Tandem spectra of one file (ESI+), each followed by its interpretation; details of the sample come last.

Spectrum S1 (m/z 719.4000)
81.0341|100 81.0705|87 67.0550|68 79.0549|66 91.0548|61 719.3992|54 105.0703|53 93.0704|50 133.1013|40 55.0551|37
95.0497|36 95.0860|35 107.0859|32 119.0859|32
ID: Fragments with one fitting formula: 133.1013 C10H13+, 119.0859 C9H11+, 107.0859 C8H11+, 105.0703 C8H9+, 95.0860 C7H11+, 95.0497 C6H7O+, 93.0704 C7H9+. No confident formula. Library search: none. Energy setting: 27.5.

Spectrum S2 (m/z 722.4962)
184.0733|100 [C5H15NO4P+] 86.0970|28 [C5H12N+] 124.9999|18 [C2H6O4P+] 60.0816|6 [C3H10N+] 722.4957|4 [C37H73NO10P+ precursor]
ID: A weak lead: PC 29:1;O2, C37H72NO10P, [M+H]+. Energy setting: 27.5.

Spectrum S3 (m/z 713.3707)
713.3721|100 [C34H58NaO14+ precursor] 147.0440|11 [C9H7O2+] 485.2354|7 [C22H38NaO10+] 85.0289|7 [C4H5O2+] 81.0705|6 [C6H9+] 111.0444|6 [C6H7O2+] 61.0292|6 [C2H5O2+] 91.0547|6 [C7H7+] 67.0550|5 [C5H7+] 469.2024|5
83.0497|4 [C5H7O+] 97.0288|4 [C5H5O2+] 73.0291|4 [C3H5O2+] 69.0341|3 [C4H5O+]
ID: Ion C34H58NaO14+, likely [M+Na]+ of C34H58O14; structure open. Energy setting: 27.5.

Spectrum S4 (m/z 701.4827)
81.0704|100 [C6H9+] 481.3896|82 [C29H53O5+] 539.4315|62 [C32H59O6+] 67.0550|58 [C5H7+] 57.0707|50 [C4H9+] 313.2728|43 71.0863|34 [C5H11+] 81.0342|31 [C5H5O+] 83.0497|30 [C5H7O+] 95.0860|29 [C7H11+]
109.1015|24 [C8H13+] 123.1169|22 [C9H15+] 55.0551|20 [C4H7+] 83.0860|20 [C6H11+]
ID: Tentative composition C38H69O11+. Energy setting: 27.5.

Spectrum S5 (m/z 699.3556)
699.3553|100 [C33H56NaO14+ precursor] 439.1938|8 [C20H32NaO9+] 501.2309|6 [C22H38NaO11+] 79.0549|4 [C6H7+] 81.0342|4 [C5H5O+] 85.0290|4 [C4H5O2+] 67.0550|4 [C5H7+] 93.0704|4 [C7H9+] 61.0293|3 [C2H5O2+] 97.0288|3 [C5H5O2+]
69.0343|3 [C4H5O+] 81.0704|3 [C6H9+] 91.0547|3 [C7H7+] 70.0765|3
ID: Tentative composition C33H56NaO14+. Energy setting: 27.5.

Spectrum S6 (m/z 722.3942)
475.2689|100 267.1589|92 [C15H23O4+] 81.0341|65 [C5H5O+] 283.1536|51 [C15H23O5+] 227.1276|44 [C12H19O4+] 163.1117|42 [C11H15O+] 81.0705|31 [C6H9+] 93.0703|31 [C7H9+] 79.0548|29 [C6H7+] 95.0860|28 [C7H11+]
135.1167|28 [C10H15+] 67.0550|25 [C5H7+] 145.1011|24 [C11H13+] 91.0547|23 [C7H7+]
ID: Tentative composition C34H60NO15+. Energy setting: 27.5.

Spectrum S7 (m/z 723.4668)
81.0705|100 [C6H9+] 67.0550|76 [C5H7+] 93.0703|41 [C7H9+] 95.0860|39 [C7H11+] 79.0549|37 [C6H7+] 91.0547|36 [C7H7+] 503.3732|29 [C31H51O5+] 105.0702|28 [C8H9+] 505.3890|27 [C31H53O5+] 71.0499|26 [C4H7O+]
133.1011|22 [C10H13+] 55.0551|21 [C4H7+] 107.0857|21 [C8H11+] 83.0497|20 [C5H7O+]
ID: Tentative composition C40H67O11+. Energy setting: 27.5.

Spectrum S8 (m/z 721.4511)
81.0705|100 [C6H9+] 67.0550|79 [C5H7+] 91.0547|61 [C7H7+] 503.3732|56 [C31H51O5+] 93.0704|55 [C7H9+] 79.0548|53 [C6H7+] 105.0702|52 [C8H9+] 527.3724|39 [C33H51O5+] 95.0860|38 [C7H11+] 107.0859|37 [C8H11+]
119.0857|35 [C9H11+] 81.0341|32 [C5H5O+] 133.1012|31 [C10H13+] 121.1014|28 [C9H13+]
ID: Tentative composition C40H65O11+. Energy setting: 27.5.

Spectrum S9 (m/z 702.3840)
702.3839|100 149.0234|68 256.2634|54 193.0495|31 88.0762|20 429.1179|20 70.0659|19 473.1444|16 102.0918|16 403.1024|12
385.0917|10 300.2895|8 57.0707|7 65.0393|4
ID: Ranked ion formulas (unconfirmed): C38H56NO11+ 0.81. Top candidate: [M+H]+ of C38H55NO11. Under C38H56NO11+: fragment formulas: 473.1444 C24H25O10+, 429.1179 C22H21O9+, 403.1024 C20H19O9+, 385.0917 C20H17O8+, 300.2895 C18H38NO2+, 256.2634 C16H34NO+, 193.0495 C10H9O4+, 149.0234 C8H5O3+, 102.0918 C5H12NO+, 88.0762 C4H10NO+, 70.0659 C4H8N+, 65.0393 C5H5+, 57.0707 C4H9+. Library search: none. Energy setting: 27.5.

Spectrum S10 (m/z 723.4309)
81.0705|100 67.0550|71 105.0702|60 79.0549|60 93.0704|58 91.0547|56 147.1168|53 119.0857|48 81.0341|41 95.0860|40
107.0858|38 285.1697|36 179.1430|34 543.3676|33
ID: Losses from the precursor: C6H12O6 to 543.3676. Fragments with one fitting formula: 147.1168 C11H15+, 119.0857 C9H11+, 107.0858 C8H11+, 105.0702 C8H9+, 95.0860 C7H11+, 93.0704 C7H9+, 91.0547 C7H7+. No confident formula. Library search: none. Energy setting: 27.5.

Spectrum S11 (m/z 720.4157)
473.2897|100 81.0341|41 [C5H5O+] 281.1744|41 [C16H25O4+] 267.1590|36 [C15H23O4+] 79.0548|31 [C6H7+] 93.0703|28 [C7H9+] 67.0550|26 [C5H7+] 91.0547|26 [C7H7+] 81.0705|23 [C6H9+] 105.0702|20 [C8H9+]
95.0496|18 [C6H7O+] 147.1167|16 [C11H15+] 119.0857|15 [C9H11+] 95.0859|11 [C7H11+]
ID: Tentative composition C35H62NO14+. Energy setting: 27.5.

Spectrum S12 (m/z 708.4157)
479.3004|100 81.0705|97 [C6H9+] 267.1590|53 [C15H23O4+] 67.0550|46 [C5H7+] 147.1167|45 [C11H15+] 453.2845|45 [C25H41O7+] 511.3268|29 [C28H47O8+] 123.1170|28 [C9H15+] 105.0702|26 [C8H9+] 91.0547|25 [C7H7+]
285.1695|19 [C15H25O5+] 71.0499|18 [C4H7O+] 79.0548|18 [C6H7+] 165.1274|17 [C11H17O+]
ID: Ion C34H62NO14+, likely [M+NH4]+ of C34H58O14; structure open. Energy setting: 27.5.

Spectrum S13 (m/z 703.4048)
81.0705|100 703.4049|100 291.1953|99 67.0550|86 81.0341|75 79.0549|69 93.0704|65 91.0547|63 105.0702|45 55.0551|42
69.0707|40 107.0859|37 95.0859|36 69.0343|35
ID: Fragments with one fitting formula: 107.0859 C8H11+, 105.0702 C8H9+, 95.0859 C7H11+, 93.0704 C7H9+, 91.0547 C7H7+. No confident formula. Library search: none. Energy setting: 27.5.

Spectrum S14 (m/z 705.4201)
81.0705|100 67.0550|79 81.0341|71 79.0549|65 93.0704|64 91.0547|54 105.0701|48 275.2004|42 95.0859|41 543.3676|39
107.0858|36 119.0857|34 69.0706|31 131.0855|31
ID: Losses from the precursor: C6H10O5 to 543.3676. Fragments with one fitting formula: 131.0855 C10H11+, 119.0857 C9H11+, 107.0858 C8H11+, 105.0701 C8H9+, 95.0859 C7H11+, 93.0704 C7H9+, 91.0547 C7H7+. No confident formula. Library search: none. Energy setting: 27.5.

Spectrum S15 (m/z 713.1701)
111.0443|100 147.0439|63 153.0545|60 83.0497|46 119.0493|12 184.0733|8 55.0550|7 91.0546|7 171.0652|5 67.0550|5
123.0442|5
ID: Ranked ion formulas (unconfirmed): C34H33O17+ 0.66. Top candidate: [M+H]+ of C34H32O17. Under C34H33O17+: assigned ions: 171.0652 C8H11O4+, 153.0545 C8H9O3+, 147.0439 C9H7O2+, 123.0442 C7H7O2+, 119.0493 C8H7O+, 111.0443 C6H7O2+, 91.0546 C7H7+, 83.0497 C5H7O+, 67.0550 C5H7+, 55.0550 C4H7+. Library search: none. Energy setting: 27.5.

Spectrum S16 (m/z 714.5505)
262.2528|100 [C18H32N+] 516.4777|30 [C34H62NO2+] 94.0655|16 [C6H8N+] 534.4879|15 [C34H64NO3+] 81.0705|11 [C6H9+] 67.0550|10 [C5H7+] 79.0549|9 [C6H7+] 93.0704|9 [C7H9+] 250.2527|8 [C17H32N+] 280.2632|8 [C18H34NO+]
95.0735|8 91.0547|7 [C7H7+] 69.0706|6 [C5H9+] 95.0859|6 [C7H11+]
ID: A weak lead: HexCer 34:2;O3, C40H75NO9, [M+H]+. Energy setting: 27.5.

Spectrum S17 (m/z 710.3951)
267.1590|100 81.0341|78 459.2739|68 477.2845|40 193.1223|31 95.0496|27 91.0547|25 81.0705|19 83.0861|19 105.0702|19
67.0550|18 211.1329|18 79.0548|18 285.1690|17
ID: Fragments with one fitting formula: 105.0702 C8H9+, 95.0496 C6H7O+, 91.0547 C7H7+. No confident formula. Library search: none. Energy setting: 27.5.

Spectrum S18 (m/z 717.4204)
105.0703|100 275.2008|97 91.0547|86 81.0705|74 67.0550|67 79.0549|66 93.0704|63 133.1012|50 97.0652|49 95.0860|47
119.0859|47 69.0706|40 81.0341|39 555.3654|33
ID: Fragments with one fitting formula: 133.1012 C10H13+, 119.0859 C9H11+, 105.0703 C8H9+, 97.0652 C6H9O+, 95.0860 C7H11+, 93.0704 C7H9+, 91.0547 C7H7+. No confident formula. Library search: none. Energy setting: 27.5.

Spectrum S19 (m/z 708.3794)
81.0341|100 [C5H5O+] 211.1328|97 [C12H19O3+] 193.1223|76 [C12H17O2+] 301.1643|71 [C15H25O6+] 285.1694|68 [C15H25O5+] 511.2898|67 [C27H43O9+] 67.0550|58 [C5H7+] 79.0549|55 [C6H7+] 91.0547|54 [C7H7+] 81.0705|52 [C6H9+]
95.0496|48 [C6H7O+] 55.0550|38 [C4H7+] 83.0862|37 [C6H11+] 129.0547|37 [C6H9O3+]
ID: Ion C33H58NO15+, likely [M+NH4]+ of C33H54O15; structure open. Energy setting: 27.5.

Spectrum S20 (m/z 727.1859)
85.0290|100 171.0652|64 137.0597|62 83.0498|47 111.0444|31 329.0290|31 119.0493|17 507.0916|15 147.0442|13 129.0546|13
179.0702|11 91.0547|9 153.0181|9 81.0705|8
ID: Fragments with one fitting formula: 171.0652 C8H11O4+, 137.0597 C8H9O2+, 129.0546 C6H9O3+, 111.0444 C6H7O2+, 91.0547 C7H7+. No confident formula. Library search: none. Energy setting: 27.5.

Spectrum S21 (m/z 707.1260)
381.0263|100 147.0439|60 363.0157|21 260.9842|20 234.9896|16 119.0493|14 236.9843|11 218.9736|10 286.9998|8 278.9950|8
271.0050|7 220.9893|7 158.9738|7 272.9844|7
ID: Ranked ion formulas (unconfirmed): C29H34NaO15P2+ 0.12. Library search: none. Energy setting: 27.5.

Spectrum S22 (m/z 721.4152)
81.0341|100 [C5H5O+] 81.0705|91 [C6H9+] 275.2003|82 [C18H27O2+] 67.0550|72 [C5H7+] 79.0548|70 [C6H7+] 91.0547|64 [C7H7+] 93.0704|57 [C7H9+] 105.0702|55 [C8H9+] 211.1327|48 [C12H19O3+] 119.0858|46 [C9H11+]
95.0860|42 [C7H11+] 55.0551|40 [C4H7+] 107.0858|39 [C8H11+] 193.1222|36 [C12H17O2+]
ID: Ion C39H61O12+, likely [M+H]+ of C39H60O12; structure open. Energy setting: 27.5.

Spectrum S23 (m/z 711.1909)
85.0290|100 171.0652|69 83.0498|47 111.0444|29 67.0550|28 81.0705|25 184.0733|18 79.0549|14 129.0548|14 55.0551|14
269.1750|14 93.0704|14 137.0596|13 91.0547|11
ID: Fragments with one fitting formula: 171.0652 C8H11O4+, 129.0548 C6H9O3+, 111.0444 C6H7O2+, 91.0547 C7H7+. No confident formula. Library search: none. Energy setting: 27.5.

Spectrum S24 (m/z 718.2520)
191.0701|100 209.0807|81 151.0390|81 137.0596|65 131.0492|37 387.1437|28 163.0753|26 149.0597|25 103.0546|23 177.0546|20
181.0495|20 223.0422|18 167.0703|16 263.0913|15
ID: Ranked ion formulas (unconfirmed): C29H45NNaO18+ 0.52. Top candidate: [M+Na]+ of C29H45NO18. Under C29H45NNaO18+: peaks explained: 387.1437 C21H23O7+, 263.0913 C14H15O5+, 223.0422 C5H12NaO8+, 209.0807 C11H13O4+, 191.0701 C11H11O3+, 181.0495 C9H9O4+, 177.0546 C10H9O3+, 167.0703 C9H11O3+, 163.0753 C10H11O2+, 151.0390 C8H7O3+, 149.0597 C9H9O2+, 137.0596 C8H9O2+, 131.0492 C9H7O+, 103.0546 C8H7+. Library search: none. Energy setting: 27.5.

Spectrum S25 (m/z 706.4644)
184.0732|100 [C5H15NO4P+] 86.0969|31 [C5H12N+] 124.9999|20 [C2H6O4P+] 60.0816|6 [C3H10N+] 706.4650|5 [C36H69NO10P+ precursor]
ID: The ion is C36H69NO10P+. Class: Glycerophospholipids. Energy setting: 27.5.

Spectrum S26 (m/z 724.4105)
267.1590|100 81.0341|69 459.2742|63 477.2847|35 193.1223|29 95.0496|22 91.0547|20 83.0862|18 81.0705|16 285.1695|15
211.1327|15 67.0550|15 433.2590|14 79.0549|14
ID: Fragments with one fitting formula: 95.0496 C6H7O+, 91.0547 C7H7+. No confident formula. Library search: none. Energy setting: 27.5.

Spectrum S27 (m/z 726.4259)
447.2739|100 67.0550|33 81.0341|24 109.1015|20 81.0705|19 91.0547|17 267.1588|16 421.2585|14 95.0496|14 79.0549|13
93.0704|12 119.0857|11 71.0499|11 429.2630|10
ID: Fragments with one fitting formula: 119.0857 C9H11+, 109.1015 C8H13+, 95.0496 C6H7O+, 93.0704 C7H9+, 91.0547 C7H7+. No confident formula. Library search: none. Energy setting: 27.5.

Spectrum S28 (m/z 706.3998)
267.1589|100 [C15H23O4+] 81.0341|78 [C5H5O+] 459.2739|62 477.2844|44 193.1223|31 [C12H17O2+] 95.0496|27 [C6H7O+] 91.0547|26 [C7H7+] 83.0861|21 [C6H11+] 81.0704|20 [C6H9+] 285.1695|20 [C15H25O5+]
105.0702|19 [C8H9+] 79.0548|19 [C6H7+] 211.1326|19 [C12H19O3+] 67.0550|18 [C5H7+]
ID: Ion C34H60NO14+, likely [M+NH4]+ of C34H56O14; structure open. Energy setting: 27.5.

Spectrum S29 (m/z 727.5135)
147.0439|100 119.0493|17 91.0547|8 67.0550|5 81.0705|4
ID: Ranked ion formulas (unconfirmed): C44H71O8+ 0.82. Top candidate: [M+H]+ of C44H70O8. Under C44H71O8+: fragment formulas: 147.0439 C9H7O2+, 119.0493 C8H7O+, 91.0547 C7H7+, 81.0705 C6H9+, 67.0550 C5H7+. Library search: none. Energy setting: 27.5.

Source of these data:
Species named by the depositors: Morella rubra
Mass spectrometer: Q Exactive
Dataset: Reference metabolome of Morella rubra, several tissues, redundant spectra removed
